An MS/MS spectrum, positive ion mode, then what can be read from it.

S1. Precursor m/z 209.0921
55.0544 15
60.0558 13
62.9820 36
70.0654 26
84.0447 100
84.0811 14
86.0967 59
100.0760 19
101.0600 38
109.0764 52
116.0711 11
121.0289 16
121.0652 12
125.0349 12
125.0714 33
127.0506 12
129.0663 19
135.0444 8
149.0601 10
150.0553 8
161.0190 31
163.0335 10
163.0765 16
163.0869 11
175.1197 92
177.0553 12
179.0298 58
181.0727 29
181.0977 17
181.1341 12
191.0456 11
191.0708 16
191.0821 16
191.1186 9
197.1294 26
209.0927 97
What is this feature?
C10H13N2O3+; most likely C10H12N2O3 as [M+H]+. No structure assigned. Estimated probability 0.77. Collision energy 30.

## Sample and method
Mass spectrometer: Thermo Orbitrap Exploris 480
Extract: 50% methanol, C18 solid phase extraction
Clinical group: healthy control
Material: feces
Sample metadata: sample source: Fecal sample; condition: Control; chromatography: Reversed phase; CORTECS UPLC T3 (50 x 2.1mm, 1.6um)
Project: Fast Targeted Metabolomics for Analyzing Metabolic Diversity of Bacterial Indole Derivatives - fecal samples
